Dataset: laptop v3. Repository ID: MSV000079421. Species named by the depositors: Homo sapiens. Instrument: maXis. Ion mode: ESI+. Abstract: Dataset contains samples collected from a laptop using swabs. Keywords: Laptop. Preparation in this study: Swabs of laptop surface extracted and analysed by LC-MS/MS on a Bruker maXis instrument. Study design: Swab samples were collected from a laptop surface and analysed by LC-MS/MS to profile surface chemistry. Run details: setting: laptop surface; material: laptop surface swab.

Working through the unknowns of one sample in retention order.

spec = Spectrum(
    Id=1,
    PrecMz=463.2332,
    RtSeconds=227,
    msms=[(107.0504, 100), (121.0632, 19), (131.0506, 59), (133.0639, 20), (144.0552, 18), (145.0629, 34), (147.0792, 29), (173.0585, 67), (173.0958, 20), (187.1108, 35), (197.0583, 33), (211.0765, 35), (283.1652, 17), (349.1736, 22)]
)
Composition C25H35O8+; not identified further. A better scan would help confirm this.

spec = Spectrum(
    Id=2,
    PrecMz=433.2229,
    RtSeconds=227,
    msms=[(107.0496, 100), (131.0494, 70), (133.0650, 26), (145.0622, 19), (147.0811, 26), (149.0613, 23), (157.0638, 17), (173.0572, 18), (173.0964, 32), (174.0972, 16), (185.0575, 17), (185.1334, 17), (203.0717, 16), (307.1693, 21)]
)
C24H33O7+; most likely C24H32O7 as [M+H]+. No structure assigned.
Assigned peaks: 107.0496 = C7H7O+; 131.0494 = C9H7O+; 133.0650 = C9H9O+; 147.0811 = C10H11O+; 157.0638 = C11H9O+; 173.0964 = C12H13O+; 185.1334 = C14H17+; 307.1693 = C21H23O2+

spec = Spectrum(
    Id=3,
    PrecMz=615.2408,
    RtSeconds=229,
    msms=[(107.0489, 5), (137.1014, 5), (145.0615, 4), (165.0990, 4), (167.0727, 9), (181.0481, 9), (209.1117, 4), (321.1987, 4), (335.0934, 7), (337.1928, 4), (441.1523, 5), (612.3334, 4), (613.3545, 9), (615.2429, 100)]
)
Best ion formula, uncertain: C30H40NaO12+. A better scan would help confirm this.

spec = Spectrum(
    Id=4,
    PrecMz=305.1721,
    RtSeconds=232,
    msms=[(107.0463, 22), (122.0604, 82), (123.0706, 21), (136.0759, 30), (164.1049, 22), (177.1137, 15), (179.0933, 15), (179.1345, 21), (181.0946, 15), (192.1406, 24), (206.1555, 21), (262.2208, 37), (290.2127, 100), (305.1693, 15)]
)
Formula: undetermined. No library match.

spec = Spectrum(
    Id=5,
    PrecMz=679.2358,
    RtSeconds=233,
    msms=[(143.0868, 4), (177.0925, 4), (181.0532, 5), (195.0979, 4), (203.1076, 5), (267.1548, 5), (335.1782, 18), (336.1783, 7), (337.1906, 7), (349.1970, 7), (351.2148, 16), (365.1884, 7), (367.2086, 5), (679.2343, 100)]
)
Best ion formula, uncertain: C34H40NaO13+. This ion alone may not settle the call.
Assigned peaks: 195.0979 = C9H16NaO3+; 203.1076 = C13H15O2+; 367.2086 = C18H32NaO6+; 679.2343 = precursor

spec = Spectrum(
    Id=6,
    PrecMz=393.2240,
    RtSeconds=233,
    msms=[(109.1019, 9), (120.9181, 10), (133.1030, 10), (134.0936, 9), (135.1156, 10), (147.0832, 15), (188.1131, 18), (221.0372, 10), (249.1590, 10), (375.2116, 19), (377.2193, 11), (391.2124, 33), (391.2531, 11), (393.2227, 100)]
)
Best ion formula, uncertain: C20H34NaO6+.

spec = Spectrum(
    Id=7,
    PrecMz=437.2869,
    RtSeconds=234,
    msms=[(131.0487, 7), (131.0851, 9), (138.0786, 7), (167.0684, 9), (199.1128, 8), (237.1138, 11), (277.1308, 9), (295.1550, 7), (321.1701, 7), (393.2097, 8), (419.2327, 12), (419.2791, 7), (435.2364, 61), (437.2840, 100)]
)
Small ions: 131.0851 C10H11+. Formula: undetermined. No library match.

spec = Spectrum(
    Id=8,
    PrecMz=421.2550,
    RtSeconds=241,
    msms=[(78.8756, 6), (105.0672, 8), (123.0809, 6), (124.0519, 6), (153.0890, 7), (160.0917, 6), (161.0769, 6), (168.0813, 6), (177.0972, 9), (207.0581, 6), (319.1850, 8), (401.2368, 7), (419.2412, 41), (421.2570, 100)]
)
Small ions: 123.0809 C8H11O+. Formula: undetermined. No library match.

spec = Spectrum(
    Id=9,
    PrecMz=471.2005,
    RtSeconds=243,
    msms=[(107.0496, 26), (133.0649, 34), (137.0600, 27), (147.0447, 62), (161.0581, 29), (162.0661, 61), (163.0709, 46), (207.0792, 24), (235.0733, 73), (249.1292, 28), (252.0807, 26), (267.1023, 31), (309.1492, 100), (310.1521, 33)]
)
Best ion formula, uncertain: C26H31O8+.

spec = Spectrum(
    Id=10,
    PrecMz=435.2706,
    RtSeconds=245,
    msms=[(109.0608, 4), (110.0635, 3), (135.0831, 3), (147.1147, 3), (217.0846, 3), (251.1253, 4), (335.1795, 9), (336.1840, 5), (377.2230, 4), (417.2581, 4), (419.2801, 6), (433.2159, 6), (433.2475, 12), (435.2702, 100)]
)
Mass differences fit H2O to 417.2581. Formula: undetermined. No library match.

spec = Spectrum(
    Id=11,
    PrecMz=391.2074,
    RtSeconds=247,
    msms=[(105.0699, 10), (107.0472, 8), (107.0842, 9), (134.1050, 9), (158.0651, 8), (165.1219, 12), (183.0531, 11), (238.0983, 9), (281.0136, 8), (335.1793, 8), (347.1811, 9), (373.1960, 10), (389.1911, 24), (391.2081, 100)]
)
Best ion formula, uncertain: C20H32NaO6+. A better scan would help confirm this.

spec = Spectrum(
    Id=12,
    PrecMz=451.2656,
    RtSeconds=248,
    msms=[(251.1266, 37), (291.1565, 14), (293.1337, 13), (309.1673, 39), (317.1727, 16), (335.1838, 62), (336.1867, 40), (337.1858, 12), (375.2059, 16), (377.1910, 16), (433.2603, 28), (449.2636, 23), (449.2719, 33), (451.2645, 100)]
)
Formula: undetermined. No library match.

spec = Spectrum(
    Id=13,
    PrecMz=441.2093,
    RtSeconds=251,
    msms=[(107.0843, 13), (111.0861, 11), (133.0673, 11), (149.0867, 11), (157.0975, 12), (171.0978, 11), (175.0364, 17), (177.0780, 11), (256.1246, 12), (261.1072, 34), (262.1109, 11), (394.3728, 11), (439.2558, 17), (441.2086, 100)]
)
Best ion formula, uncertain: C20H34NaO9+. This ion alone may not settle the call.

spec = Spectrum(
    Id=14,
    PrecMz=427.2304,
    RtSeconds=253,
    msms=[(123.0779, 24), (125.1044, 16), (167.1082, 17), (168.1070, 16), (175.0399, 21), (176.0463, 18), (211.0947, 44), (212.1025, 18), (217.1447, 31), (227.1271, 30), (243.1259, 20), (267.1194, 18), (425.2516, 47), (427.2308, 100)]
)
Best ion formula, uncertain: C20H36NaO8+. This ion alone may not settle the call.

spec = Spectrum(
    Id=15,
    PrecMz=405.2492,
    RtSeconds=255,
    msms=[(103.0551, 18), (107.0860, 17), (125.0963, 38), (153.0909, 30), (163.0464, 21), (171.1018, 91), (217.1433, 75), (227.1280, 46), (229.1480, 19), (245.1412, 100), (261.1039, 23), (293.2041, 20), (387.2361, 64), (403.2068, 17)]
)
Best ion formula, uncertain: C20H37O8+. A better scan would help confirm this.
